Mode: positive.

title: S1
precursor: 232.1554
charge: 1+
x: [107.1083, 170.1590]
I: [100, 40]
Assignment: Tentative composition C11H22NO4+. This scan alone may not settle the call. Some main peaks are unassigned, so the spectrum may be mixed. Retention time: 2.9 min.

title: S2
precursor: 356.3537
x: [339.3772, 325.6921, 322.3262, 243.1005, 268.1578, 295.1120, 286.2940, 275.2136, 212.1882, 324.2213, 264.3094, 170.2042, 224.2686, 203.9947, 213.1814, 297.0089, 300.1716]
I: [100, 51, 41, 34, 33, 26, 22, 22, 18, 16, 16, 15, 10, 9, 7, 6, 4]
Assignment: Tentative composition C22H46NO2+. Some main peaks are unassigned, so the spectrum may be mixed. Retention time: 3.0 min.

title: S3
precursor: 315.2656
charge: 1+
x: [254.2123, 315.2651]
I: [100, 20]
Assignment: Formula candidates: C17H35N2O3+, score 0.36. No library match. Retention time: 3.0 min.

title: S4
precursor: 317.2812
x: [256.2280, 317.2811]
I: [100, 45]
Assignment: Tentative composition C17H37N2O3+. This ion alone may not settle the call. Retention time: 3.2 min.
Assigned peaks: 317.2811 = precursor; 256.2280 = C15H30NO2+ (loss of C2H7NO)

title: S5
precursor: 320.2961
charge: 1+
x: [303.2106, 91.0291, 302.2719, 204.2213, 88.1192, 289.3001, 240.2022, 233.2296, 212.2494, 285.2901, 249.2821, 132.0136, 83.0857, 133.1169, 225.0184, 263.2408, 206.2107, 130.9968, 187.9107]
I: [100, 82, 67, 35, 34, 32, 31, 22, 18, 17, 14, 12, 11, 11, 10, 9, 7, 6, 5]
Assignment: Tentative composition C21H38NO+. This scan alone may not settle the call. Some main peaks are unassigned, so the spectrum may be mixed. Retention time: 3.3 min.

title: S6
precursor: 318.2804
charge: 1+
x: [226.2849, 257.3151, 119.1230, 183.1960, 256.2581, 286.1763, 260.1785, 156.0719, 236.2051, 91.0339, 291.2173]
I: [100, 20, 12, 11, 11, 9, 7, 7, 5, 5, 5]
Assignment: Tentative composition C21H36NO+. This scan alone may not settle the call. Some main peaks are unassigned, so the spectrum may be mixed. Retention time: 3.5 min.

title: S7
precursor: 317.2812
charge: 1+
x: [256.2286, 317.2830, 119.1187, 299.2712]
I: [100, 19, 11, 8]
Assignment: Likely formula C17H36N2O3 ([M+H]+, ion C17H37N2O3+). Retention time: 3.6 min.
Assigned peaks: 317.2830 = precursor; 299.2712 = C17H35N2O2+ (loss of H2O); 256.2286 = C15H30NO2+ (loss of C2H7NO); 119.1187 = C5H15N2O+ (loss of C12H22O2)
Chance of each structure for C17H36N2O3 [M+H]+: 0.08 O=C(CCCCCCCCCCCO)NCCCNCCO (in silico); 0.07 CCCCCCCCCC(O)CC(=O)NCCCNCCO (in silico); 0.85 other

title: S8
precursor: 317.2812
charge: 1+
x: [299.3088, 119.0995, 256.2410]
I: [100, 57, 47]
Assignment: Composition C17H37N2O3+; not identified further. This scan alone may not settle the call. Some main peaks are unassigned, so the spectrum may be mixed. Retention time: 3.6 min.

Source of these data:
Source: Homo sapiens
MS platform: LTQ Orbitrap Velos
Strain: HEK293T
Time: 48 h
Treatment: viral protein S plasmid
Material: cells
Title: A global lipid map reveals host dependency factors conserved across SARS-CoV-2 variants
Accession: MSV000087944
